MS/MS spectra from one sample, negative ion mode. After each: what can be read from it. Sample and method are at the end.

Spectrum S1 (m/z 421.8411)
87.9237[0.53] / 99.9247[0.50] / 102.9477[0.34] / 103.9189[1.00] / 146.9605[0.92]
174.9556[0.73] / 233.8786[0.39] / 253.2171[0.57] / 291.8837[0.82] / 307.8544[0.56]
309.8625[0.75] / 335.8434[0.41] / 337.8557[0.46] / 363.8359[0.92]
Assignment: Reads as inorganic or metal-containing ion. Confidence 0.80. Retention 1.1 min. Collision energy 40.

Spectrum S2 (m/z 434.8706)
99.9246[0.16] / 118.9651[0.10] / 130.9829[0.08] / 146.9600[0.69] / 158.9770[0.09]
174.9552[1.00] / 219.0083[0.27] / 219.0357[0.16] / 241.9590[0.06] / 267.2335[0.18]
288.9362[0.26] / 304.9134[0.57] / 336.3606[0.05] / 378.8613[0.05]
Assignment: Reads as inorganic or metal-containing ion. Confidence 0.80. Retention 1.1 min. Collision energy 40.

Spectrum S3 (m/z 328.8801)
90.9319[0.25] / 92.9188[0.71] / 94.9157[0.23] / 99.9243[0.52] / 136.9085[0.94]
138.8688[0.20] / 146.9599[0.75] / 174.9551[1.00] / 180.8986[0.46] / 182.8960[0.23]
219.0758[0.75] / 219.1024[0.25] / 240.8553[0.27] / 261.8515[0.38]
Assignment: Reads as inorganic or metal-containing ion. Confidence 0.80. The spectrum may be mixed. Retention 1.2 min. Collision energy 40.

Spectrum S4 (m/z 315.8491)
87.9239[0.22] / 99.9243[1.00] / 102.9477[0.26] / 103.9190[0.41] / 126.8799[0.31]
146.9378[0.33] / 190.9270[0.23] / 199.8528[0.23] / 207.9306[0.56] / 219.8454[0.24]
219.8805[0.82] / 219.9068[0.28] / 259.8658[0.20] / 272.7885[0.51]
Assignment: Reads as inorganic or metal-containing ion. Confidence 0.65. Retention 1.2 min. Collision energy 40.

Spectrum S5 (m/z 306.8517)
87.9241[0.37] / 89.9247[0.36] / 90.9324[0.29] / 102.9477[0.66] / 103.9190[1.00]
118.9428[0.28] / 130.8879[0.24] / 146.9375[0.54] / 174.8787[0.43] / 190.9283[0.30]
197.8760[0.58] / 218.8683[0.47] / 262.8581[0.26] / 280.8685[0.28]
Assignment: Reads as inorganic or metal-containing ion. Confidence 0.80. Retention 1.2 min. Collision energy 40.

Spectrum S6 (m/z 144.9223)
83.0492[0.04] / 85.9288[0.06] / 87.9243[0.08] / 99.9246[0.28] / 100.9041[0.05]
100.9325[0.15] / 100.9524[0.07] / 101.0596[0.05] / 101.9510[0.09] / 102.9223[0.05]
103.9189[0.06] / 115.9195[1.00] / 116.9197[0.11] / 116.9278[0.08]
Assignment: Reads as inorganic or metal-containing ion. Confidence 0.80. Retention 1.2 min. Collision energy 40.

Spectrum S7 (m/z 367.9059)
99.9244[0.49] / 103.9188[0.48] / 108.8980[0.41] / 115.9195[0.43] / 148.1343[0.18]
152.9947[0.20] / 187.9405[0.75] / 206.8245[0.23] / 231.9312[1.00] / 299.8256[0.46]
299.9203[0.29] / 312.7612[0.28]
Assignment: Reads as inorganic or metal-containing ion. Confidence 0.65. Retention 1.2 min. Collision energy 40.

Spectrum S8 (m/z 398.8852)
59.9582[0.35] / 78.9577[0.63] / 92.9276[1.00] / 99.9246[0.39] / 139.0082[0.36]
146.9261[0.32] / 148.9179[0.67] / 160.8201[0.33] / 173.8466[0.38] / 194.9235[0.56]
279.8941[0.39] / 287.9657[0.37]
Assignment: Reads as inorganic or metal-containing ion. Confidence 0.65. Retention 1.2 min. Collision energy 40.

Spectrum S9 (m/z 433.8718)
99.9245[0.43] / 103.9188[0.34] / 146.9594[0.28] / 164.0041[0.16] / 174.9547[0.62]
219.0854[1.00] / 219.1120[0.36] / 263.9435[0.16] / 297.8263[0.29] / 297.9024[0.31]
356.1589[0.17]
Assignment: Reads as inorganic or metal-containing ion. Confidence 0.65. Retention 1.2 min. Collision energy 40.

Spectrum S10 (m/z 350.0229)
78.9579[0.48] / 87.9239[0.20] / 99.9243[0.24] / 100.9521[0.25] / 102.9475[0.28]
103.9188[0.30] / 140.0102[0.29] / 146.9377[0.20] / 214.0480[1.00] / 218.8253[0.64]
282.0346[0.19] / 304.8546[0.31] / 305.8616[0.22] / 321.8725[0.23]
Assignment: Reads as inorganic or metal-containing ion. Confidence 0.65. Retention 1.3 min. Collision energy 40.

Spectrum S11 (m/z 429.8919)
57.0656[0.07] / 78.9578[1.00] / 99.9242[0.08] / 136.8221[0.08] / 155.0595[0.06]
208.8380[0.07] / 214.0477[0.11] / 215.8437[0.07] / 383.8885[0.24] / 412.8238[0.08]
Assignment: Reads as inorganic or metal-containing ion. Confidence 0.80. The spectrum may be mixed. Retention 1.3 min. Collision energy 40.

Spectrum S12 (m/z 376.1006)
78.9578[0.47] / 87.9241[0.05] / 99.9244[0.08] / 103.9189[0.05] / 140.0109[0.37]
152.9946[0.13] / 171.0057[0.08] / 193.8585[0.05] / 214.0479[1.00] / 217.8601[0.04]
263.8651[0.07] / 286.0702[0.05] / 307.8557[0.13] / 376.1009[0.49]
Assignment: Likely formula C11H24NO11P ([M-H]-, ion C11H23NO11P-). Confidence 0.83. The spectrum may be mixed. Retention 1.3 min. Collision energy 40.
Candidates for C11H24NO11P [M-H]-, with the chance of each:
- NCCOP(=O)(O)OCC(CO)OC1OC(CO)C(O)C(O)C1O (in silico), p=0.12
- NCCOP(=O)(O)OCC(O)COC1OC(CO)C(O)C(O)C1O (in silico), p=0.06
- venerose, NCCOP(=O)(O)OC1C(CO)OC(OCC(O)CO)C(O)C1O, p=0.05
- not listed, p=0.77
Annotated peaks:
- m/z 78.9578 O3P-
- m/z 140.0109 C2H7NO4P-
- m/z 152.9946 C3H6O5P-
- m/z 171.0057 C3H8O6P-
- m/z 214.0479 C5H13NO6P- (loss of C6H10O5)
- m/z 286.0702 C8H17NO8P- (loss of C3H6O3)
- m/z 376.1009 precursor

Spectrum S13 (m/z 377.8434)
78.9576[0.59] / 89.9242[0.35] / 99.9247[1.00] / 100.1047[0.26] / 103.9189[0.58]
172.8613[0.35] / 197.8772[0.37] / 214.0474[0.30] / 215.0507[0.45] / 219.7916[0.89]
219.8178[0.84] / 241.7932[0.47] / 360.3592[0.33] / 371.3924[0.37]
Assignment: Reads as inorganic or metal-containing ion. Confidence 0.65. Retention 1.3 min. Collision energy 40.

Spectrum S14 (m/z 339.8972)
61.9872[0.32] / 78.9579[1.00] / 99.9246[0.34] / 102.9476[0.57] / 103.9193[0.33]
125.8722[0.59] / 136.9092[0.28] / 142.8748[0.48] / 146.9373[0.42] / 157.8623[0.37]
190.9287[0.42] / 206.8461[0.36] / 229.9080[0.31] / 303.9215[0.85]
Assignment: Reads as inorganic or metal-containing ion. Confidence 0.65. Retention 1.3 min. Collision energy 40.

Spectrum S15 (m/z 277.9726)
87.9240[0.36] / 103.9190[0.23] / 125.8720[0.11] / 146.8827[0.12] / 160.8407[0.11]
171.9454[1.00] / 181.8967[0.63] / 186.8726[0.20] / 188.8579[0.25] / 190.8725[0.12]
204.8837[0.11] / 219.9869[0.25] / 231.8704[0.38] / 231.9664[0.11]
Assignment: Reads as inorganic or metal-containing ion. Confidence 0.80. The spectrum may be mixed. Retention 1.4 min. Collision energy 40.

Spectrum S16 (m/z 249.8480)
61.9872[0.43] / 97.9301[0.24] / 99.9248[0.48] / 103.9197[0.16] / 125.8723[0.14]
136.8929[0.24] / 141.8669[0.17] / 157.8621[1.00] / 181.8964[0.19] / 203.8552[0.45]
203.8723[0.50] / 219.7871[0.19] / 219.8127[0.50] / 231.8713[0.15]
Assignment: Reads as inorganic or metal-containing ion. Confidence 0.65. The spectrum may be mixed. Retention 1.4 min. Collision energy 40.

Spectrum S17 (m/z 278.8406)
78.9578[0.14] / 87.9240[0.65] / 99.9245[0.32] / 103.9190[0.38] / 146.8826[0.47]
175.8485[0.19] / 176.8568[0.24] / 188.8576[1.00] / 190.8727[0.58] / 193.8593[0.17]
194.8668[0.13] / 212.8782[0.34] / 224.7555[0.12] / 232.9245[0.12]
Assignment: Reads as inorganic or metal-containing ion. Confidence 0.65. The spectrum may be mixed. Retention 1.4 min. Collision energy 40.

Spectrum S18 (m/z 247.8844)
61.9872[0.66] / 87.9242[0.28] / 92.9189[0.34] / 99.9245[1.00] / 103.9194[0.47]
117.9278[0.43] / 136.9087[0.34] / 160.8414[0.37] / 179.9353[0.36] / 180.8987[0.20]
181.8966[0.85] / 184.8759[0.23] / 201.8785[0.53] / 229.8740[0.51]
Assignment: Reads as inorganic or metal-containing ion. Confidence 0.80. The spectrum may be mixed. Retention 1.4 min. Collision energy 40.

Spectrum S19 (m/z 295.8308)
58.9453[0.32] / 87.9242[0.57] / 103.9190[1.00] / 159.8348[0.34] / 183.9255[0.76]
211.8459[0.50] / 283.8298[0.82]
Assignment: Reads as inorganic or metal-containing ion. Confidence 0.80. The spectrum may be mixed. Retention 1.4 min. Collision energy 40.

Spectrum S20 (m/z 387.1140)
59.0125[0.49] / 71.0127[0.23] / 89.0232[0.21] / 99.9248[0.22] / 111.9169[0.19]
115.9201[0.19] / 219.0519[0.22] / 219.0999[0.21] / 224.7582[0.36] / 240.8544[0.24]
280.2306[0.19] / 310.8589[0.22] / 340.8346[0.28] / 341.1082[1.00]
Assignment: Composition C13H23O13-; not identified further. Some main peaks are unassigned, so the spectrum may be mixed. Retention 1.5 min. Collision energy 40.

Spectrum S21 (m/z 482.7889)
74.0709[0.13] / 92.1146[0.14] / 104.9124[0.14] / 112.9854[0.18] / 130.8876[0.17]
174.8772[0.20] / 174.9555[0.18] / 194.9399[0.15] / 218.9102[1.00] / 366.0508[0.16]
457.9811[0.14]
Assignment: Reads as inorganic or metal-containing ion. Confidence 0.65. Retention 1.5 min. Collision energy 40.

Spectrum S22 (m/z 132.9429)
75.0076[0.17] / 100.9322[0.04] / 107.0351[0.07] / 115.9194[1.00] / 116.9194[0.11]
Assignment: Reads as inorganic or metal-containing ion. Confidence 0.65. The spectrum may be mixed. Retention 1.5 min. Collision energy 40.

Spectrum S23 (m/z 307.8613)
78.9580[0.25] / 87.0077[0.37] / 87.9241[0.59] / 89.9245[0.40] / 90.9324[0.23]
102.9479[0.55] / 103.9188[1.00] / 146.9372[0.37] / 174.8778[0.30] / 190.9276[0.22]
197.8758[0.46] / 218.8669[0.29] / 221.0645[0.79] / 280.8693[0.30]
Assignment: Reads as inorganic or metal-containing ion. A better scan would help confirm this. Confidence 0.71. Retention 1.5 min. Collision energy 40.

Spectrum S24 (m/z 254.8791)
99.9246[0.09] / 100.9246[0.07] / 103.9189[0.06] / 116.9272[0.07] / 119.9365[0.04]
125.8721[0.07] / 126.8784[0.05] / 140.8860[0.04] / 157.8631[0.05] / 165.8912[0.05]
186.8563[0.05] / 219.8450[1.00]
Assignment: Reads as inorganic or metal-containing ion. Confidence 0.80. Retention 1.5 min. Collision energy 40.

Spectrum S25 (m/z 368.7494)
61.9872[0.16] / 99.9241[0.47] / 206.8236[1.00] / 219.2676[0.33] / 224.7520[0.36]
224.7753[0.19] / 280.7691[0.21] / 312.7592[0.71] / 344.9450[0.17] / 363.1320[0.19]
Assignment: Reads as inorganic or metal-containing ion. Confidence 0.80. Retention 1.6 min. Collision energy 40.

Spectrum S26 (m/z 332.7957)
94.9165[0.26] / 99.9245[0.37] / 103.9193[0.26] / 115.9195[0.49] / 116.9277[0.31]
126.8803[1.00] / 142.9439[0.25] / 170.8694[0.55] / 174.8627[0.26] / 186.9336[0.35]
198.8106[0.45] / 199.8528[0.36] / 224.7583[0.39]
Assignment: Reads as inorganic or metal-containing ion. Confidence 0.65. The spectrum may be mixed. Retention 1.6 min. Collision energy 40.

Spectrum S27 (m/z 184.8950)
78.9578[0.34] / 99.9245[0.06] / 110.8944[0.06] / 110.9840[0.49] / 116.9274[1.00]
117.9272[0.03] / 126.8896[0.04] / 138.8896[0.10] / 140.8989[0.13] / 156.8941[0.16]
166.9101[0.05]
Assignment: Reads as inorganic or metal-containing ion. Confidence 0.80. The spectrum may be mixed. Retention 1.6 min. Collision energy 40.

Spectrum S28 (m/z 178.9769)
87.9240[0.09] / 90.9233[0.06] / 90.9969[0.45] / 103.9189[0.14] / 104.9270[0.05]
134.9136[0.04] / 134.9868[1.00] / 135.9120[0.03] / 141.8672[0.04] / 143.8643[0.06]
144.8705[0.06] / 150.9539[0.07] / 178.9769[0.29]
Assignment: Reads as inorganic or metal-containing ion. Confidence 0.80. Retention 1.6 min. Collision energy 40.

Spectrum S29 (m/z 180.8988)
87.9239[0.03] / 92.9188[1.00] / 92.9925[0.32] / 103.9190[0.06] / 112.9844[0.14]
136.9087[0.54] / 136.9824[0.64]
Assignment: Reads as inorganic or metal-containing ion. Confidence 0.80. The spectrum may be mixed. Retention 1.6 min. Collision energy 40.

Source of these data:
Source: Edwardsiella tarda
Acquired on: Agilent 6470A
Medium: M9 minimal medium
Treatment: control (no arginine)
Time: 5 h
Strain: ATCC 15947
Material: Bacterial cells
Sample metadata: sample source: Wild-type
Project: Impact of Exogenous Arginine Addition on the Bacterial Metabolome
